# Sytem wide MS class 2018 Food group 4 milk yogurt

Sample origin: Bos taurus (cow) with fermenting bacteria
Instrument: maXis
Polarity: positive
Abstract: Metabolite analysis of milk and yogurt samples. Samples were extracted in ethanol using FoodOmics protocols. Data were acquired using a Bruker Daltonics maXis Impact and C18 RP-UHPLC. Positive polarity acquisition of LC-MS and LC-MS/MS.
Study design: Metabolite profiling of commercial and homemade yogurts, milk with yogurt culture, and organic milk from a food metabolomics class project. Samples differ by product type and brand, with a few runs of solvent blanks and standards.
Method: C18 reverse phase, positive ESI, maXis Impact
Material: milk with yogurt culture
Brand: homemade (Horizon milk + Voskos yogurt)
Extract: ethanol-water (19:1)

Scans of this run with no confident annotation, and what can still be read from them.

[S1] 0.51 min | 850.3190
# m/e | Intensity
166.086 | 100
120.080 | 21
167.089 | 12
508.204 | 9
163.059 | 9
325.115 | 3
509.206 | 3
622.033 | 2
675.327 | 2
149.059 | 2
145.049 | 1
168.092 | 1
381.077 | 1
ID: Small ions: 166.086 C9H12NO2+, 120.080 C8H10N+.

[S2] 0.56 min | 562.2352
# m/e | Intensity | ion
220.118 | 100 | C9H18NO5+
202.108 | 14 | 
221.122 | 10 | 
184.096 | 9 | C9H14NO3+
279.039 | 6 | 
90.055 | 5 | C3H8NO2+
362.092 | 4 | 
203.109 | 4 | 
261.027 | 2 | 
222.108 | 2 | 
166.085 | 2 | 
116.032 | 2 | 
321.051 | 2 | 
204.082 | 1 | 
185.099 | 1 | 
351.060 | 1 | 
174.112 | 1 | 
103.076 | 1 | 
ID: C21H40NO16+; most likely C21H39NO16 as [M+H]+. No structure assigned. Class: Fatty Acyls. Confidence 0.74.

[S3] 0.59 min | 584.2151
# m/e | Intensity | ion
365.106 | 100 | C14H21O11+
242.011 | 35 | C3H9NNaO10+
162.055 | 22 | 
362.098 | 16 | 
366.109 | 12 | 
163.060 | 10 | 
373.042 | 8 | 
85.029 | 6 | 
272.068 | 4 | 
558.020 | 4 | 
ID: Tentative composition C21H39NNaO16+. This ion alone may not settle the call. Confidence 0.73.

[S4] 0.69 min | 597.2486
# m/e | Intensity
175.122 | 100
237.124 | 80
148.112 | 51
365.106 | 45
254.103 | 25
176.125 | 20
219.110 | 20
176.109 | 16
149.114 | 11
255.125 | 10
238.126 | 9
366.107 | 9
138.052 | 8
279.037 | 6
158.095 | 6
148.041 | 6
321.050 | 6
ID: Small ions: 158.095 C11H12N+, 148.112 C10H14N+.

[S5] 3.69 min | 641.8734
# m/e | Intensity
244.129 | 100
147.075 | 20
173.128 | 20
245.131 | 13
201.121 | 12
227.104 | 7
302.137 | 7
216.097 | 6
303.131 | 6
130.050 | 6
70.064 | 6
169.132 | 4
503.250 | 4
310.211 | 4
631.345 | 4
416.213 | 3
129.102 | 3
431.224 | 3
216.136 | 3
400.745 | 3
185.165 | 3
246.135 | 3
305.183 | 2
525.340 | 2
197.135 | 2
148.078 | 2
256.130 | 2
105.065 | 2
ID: Small ions: 173.128 C8H17N2O2+, 147.075 C5H11N2O3+, 130.050 C5H8NO3+.

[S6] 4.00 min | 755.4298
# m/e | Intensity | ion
585.324 | 100 | 
355.162 | 85 | 
226.118 | 63 | 
454.232 | 47 | C27H34O6+•
624.336 | 26 | 
525.268 | 24 | C27H41O10+
356.161 | 18 | 
586.324 | 16 | 
455.230 | 15 | 
198.123 | 14 | C9H16N3O2+
755.423 | 13 | C34H59N8O11+ precursor
115.086 | 11 | C5H11N2O+
426.237 | 11 | C24H32N3O4+
568.299 | 11 | C31H42N3O7+
497.272 | 10 | C26H41O9+
258.108 | 9 | 
526.269 | 9 | 
227.122 | 8 | 
625.338 | 8 | 
527.288 | 7 | C21H43N4O11+
84.082 | 7 | 
243.135 | 7 | C12H15N6+
357.172 | 6 | 
567.308 | 6 | 
143.116 | 6 | 
70.064 | 6 | 
86.094 | 6 | 
327.161 | 6 | C9H23N6O7+
ID: C34H59N8O11+; most likely C34H58N8O11 as [M+H]+. No structure assigned. Confidence 0.90.

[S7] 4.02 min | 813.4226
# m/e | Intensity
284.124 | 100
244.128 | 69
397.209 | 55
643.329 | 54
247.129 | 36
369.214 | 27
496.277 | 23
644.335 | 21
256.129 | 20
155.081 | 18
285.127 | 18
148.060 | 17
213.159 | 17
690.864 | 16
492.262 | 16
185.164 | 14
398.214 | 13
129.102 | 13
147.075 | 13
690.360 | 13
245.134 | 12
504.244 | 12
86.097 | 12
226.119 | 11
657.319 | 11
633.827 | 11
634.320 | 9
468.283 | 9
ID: Small ions: 155.081 C7H11N2O2+, 147.075 C5H11N2O3+, 129.102 C6H13N2O+.

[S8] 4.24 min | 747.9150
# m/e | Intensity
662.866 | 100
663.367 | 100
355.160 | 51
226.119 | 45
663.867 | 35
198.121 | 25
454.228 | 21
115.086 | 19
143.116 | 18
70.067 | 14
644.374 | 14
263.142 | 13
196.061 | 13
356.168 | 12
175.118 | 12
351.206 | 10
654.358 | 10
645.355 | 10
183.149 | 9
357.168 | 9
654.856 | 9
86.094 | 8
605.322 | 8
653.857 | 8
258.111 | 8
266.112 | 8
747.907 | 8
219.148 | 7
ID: Small ions: 115.086 C5H11N2O+.

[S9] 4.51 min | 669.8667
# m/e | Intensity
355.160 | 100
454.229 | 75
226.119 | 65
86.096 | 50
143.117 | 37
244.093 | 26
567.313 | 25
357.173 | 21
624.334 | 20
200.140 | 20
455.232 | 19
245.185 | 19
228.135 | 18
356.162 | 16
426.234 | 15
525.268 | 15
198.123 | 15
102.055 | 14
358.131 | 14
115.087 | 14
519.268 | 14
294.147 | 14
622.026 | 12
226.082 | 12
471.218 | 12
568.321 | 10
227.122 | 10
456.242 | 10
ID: Small ions: 102.055 C4H8NO2+, 86.096 C5H12N+.

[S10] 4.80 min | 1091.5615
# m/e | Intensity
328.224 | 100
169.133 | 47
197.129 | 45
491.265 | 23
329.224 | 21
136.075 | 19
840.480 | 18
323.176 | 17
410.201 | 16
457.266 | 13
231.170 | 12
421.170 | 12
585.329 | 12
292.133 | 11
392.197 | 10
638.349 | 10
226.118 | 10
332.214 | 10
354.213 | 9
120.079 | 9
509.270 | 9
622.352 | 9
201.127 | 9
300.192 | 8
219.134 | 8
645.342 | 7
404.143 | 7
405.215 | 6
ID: Small ions: 169.133 C9H17N2O+, 136.075 C8H10NO+.

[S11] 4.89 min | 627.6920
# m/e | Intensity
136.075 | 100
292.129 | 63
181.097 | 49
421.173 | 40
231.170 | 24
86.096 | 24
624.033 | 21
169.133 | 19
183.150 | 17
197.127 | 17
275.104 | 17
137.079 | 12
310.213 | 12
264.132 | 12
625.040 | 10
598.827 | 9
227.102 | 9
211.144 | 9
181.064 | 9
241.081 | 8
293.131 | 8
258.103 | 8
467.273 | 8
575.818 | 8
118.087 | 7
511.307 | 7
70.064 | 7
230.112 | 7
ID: Small ions: 169.133 C9H17N2O+, 86.096 C5H12N+, 70.064 C4H8N+.

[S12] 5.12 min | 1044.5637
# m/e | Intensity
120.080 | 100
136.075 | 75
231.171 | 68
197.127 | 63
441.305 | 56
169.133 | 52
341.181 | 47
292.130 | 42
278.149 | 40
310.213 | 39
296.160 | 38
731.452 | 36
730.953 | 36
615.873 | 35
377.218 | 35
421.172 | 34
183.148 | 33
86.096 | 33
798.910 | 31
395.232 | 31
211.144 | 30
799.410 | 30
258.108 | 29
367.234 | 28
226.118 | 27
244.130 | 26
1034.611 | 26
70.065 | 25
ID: Small ions: 120.080 C8H10N+, 86.096 C5H12N+, 70.065 C4H8N+.

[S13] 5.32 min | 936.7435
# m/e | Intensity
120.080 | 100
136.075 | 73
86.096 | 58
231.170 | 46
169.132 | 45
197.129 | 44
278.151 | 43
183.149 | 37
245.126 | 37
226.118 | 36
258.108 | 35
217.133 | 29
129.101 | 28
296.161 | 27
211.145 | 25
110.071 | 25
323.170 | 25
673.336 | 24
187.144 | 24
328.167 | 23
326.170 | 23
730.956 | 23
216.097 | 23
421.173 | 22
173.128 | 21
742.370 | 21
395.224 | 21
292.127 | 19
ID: Small ions: 120.080 C8H10N+, 110.071 C5H8N3+, 86.096 C5H12N+.

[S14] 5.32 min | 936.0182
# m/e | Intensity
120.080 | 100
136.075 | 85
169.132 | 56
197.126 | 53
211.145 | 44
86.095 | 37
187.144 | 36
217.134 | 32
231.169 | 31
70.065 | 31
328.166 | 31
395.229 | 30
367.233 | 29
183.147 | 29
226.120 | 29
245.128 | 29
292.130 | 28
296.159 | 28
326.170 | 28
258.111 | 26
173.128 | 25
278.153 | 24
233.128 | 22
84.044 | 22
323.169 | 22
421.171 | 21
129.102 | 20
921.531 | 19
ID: Small ions: 136.075 C8H10NO+, 129.102 C6H13N2O+, 120.080 C8H10N+, 86.095 C5H12N+, 84.044 C4H6NO+, 70.065 C4H8N+.

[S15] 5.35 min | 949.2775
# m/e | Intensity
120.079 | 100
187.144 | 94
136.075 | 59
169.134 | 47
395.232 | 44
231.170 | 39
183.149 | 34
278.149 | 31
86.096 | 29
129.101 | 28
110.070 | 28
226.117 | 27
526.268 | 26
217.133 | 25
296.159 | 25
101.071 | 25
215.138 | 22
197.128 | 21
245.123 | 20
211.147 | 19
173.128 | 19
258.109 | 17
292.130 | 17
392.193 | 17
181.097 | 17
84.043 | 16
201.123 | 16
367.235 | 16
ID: Small ions: 136.075 C8H10NO+, 120.079 C8H10N+, 110.070 C5H8N3+, 101.071 C4H9N2O+, 86.096 C5H12N+.

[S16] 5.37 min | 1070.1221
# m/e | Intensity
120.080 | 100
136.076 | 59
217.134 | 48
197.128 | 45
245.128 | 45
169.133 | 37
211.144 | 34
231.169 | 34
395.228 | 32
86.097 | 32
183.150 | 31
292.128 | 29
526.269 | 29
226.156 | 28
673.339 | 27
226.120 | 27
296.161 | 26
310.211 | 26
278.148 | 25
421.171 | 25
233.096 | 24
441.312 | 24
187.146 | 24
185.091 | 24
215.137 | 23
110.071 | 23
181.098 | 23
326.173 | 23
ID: Small ions: 169.133 C9H17N2O+, 136.076 C8H10NO+, 120.080 C8H10N+, 86.097 C5H12N+.

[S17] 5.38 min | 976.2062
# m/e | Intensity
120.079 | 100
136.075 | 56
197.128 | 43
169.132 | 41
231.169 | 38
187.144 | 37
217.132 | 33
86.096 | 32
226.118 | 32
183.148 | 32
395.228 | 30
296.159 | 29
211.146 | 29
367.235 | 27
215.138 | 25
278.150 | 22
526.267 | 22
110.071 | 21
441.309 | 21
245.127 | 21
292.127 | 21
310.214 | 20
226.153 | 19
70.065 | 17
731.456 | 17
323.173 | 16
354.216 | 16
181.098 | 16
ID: Small ions: 136.075 C8H10NO+, 120.079 C8H10N+, 86.096 C5H12N+, 70.065 C4H8N+.

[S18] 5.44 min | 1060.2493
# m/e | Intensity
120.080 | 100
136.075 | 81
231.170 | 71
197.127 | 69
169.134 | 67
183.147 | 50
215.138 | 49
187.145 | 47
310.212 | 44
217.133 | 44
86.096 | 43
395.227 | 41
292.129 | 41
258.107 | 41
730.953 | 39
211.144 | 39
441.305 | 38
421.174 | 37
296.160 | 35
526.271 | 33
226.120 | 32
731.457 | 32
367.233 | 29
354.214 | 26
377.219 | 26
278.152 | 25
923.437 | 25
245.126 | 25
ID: Small ions: 136.075 C8H10NO+, 120.080 C8H10N+, 86.096 C5H12N+.

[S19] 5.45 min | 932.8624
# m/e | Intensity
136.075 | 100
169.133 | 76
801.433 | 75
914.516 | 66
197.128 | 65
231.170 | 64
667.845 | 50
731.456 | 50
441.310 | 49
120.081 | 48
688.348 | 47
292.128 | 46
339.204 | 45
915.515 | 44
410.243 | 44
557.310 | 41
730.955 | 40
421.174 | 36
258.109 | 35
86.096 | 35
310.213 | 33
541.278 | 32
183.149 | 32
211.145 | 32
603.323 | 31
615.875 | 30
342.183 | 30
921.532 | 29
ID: Small ions: 169.133 C9H17N2O+, 120.081 C8H10N+, 86.096 C5H12N+.
